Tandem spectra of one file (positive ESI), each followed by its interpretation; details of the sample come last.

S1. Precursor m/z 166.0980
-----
166.096 -> I=100 [precursor]
158.864 -> I=2
149.073 -> I=3
148.088 -> I=10
125.068 -> I=7 [C6H9N2O+ loss of C2H3N]
124.085 -> I=80 [C6H10N3+ loss of C2H2O]
123.089 -> I=3 [C7H11N2+ loss of HNCO]
84.045 -> I=5 [C4H6NO+ loss of C4H6N2]
-----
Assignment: Likely formula C8H11N3O ([M+H]+, ion C8H12N3O+). tR 10.1 min.
Candidates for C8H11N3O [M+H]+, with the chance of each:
- 0.08 CC(=O)Nc1ccc(C)c(N)n1 (in silico)
- 0.08 N-(2,4-diaminophenyl)acetamide, CC(=O)Nc1ccc(N)cc1N
- 0.04 CC(=O)Nc1nc(N)ccc1C (in silico)
- 0.04 CC(=O)Nc1cc(C)cc(N)n1 (in silico)
- 0.76 not listed

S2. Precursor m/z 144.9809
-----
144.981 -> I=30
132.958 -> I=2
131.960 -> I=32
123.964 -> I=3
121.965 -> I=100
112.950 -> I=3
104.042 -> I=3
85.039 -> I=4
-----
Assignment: The ion is C2H7ClO3P+. A better scan would help confirm this. Some main peaks are unassigned, so the spectrum may be mixed. tR 10.0 min.

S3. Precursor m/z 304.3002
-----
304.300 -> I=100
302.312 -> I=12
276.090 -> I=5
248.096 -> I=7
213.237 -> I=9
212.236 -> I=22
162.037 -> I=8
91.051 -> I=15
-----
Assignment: Tentative composition C21H38N+. A better scan would help confirm this. tR 10.3 min.

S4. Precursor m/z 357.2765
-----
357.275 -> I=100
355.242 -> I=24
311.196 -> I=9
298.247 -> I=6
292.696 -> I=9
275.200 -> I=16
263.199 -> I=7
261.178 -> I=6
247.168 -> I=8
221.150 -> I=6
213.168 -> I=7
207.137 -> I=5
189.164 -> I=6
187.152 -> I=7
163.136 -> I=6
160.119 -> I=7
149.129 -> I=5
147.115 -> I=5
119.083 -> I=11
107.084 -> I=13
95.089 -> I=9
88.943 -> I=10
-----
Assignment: The ion is C24H37O2+. A better scan would help confirm this. tR 10.3 min.

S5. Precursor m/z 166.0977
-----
166.095 -> I=100 [precursor]
148.085 -> I=12 [C8H10N3+ loss of H2O]
125.081 -> I=10
124.085 -> I=89 [C6H10N3+ loss of C2H2O]
121.082 -> I=3
83.058 -> I=4
-----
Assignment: Tentative composition C8H12N3O+. A better scan would help confirm this. tR 10.0 min.

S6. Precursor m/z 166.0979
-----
166.097 -> I=100 [precursor]
148.082 -> I=4
125.109 -> I=8
125.076 -> I=11
124.085 -> I=58 [C6H10N3+ loss of C2H2O]
121.073 -> I=3
83.059 -> I=3 [C4H7N2+ loss of C4H5NO]
-----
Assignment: Likely formula C8H11N3O ([M+H]+, ion C8H12N3O+). A better scan would help confirm this. tR 10.3 min.
Candidates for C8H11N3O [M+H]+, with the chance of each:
- 0.07 N-(2,5-dimethylpyrimidin-4-yl)acetamide, CC(=O)Nc1nc(C)ncc1C (in silico)
- 0.03 CC(=O)Nc1cnc(C)nc1C (in silico)
- 0.03 CC(=O)Nc1nc(C)cnc1C (in silico)
- 0.87 not listed

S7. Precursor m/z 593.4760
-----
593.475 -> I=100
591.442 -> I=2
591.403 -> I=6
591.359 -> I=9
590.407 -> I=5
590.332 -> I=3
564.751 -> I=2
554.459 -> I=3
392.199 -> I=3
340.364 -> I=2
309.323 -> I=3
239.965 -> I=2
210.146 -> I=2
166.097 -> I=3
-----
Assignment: Tentative composition C36H65O6+. A better scan would help confirm this. tR 10.3 min.

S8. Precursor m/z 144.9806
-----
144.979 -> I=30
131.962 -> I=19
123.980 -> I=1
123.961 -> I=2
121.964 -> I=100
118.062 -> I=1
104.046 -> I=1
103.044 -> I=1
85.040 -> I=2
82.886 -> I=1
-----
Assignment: Likely inorganic or metal-containing ion. tR 10.3 min.

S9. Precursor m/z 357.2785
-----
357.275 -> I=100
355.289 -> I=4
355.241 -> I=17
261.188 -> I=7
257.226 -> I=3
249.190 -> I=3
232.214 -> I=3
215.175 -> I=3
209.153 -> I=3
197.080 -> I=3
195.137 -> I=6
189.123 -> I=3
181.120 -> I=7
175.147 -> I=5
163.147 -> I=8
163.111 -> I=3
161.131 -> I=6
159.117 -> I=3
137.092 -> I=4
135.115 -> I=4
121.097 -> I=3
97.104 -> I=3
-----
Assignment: The ion is C24H37O2+. A better scan would help confirm this. tR 10.3 min.

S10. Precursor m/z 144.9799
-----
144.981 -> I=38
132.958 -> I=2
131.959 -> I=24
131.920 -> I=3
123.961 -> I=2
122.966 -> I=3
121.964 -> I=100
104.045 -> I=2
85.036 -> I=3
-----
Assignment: The ion is C2H7ClO3P+. A better scan would help confirm this. Some main peaks are unassigned, so the spectrum may be mixed. tR 10.1 min.

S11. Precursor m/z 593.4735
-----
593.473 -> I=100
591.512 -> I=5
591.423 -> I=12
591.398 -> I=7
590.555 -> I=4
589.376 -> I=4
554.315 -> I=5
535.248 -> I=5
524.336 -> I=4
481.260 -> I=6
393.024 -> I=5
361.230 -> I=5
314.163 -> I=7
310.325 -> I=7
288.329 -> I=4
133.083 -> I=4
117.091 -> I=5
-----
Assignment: Tentative composition C36H65O6+. A better scan would help confirm this. tR 10.3 min.

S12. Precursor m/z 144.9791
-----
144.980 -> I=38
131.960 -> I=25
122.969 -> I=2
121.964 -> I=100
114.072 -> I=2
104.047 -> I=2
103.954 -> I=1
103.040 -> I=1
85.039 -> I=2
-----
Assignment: Likely inorganic or metal-containing ion. A better scan would help confirm this. tR 10.2 min.

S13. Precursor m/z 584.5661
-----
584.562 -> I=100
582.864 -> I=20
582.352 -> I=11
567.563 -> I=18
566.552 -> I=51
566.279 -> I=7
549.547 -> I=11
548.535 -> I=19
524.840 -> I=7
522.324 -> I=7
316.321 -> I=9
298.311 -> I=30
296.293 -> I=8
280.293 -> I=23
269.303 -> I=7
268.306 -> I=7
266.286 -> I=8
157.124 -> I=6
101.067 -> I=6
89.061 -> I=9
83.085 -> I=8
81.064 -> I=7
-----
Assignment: The ion is C36H74NO4+. A better scan would help confirm this. tR 10.0 min.

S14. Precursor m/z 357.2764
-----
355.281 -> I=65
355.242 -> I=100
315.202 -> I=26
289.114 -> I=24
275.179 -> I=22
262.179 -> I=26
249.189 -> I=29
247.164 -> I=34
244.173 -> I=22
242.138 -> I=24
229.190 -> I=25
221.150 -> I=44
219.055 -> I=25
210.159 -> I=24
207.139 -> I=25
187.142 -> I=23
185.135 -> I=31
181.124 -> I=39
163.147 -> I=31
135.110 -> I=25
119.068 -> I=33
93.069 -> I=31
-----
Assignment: Low-mass fragments fit 163.147 C12H19+, 135.110 C5H15N2O2+, 119.068 C5H11O3+. No formula scored well. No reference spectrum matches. tR 10.2 min.

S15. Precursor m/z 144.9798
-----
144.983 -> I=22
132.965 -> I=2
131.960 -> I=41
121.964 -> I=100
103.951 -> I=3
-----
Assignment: Tentative composition C2H7ClO3P+. A better scan would help confirm this. Some main peaks are unassigned, so the spectrum may be mixed. tR 10.1 min.

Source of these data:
Species: Homo sapiens
Instrument: maXis
Study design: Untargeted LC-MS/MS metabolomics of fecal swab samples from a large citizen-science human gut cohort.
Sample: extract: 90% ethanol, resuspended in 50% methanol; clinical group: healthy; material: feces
Data set: AmericanGut3K dataset
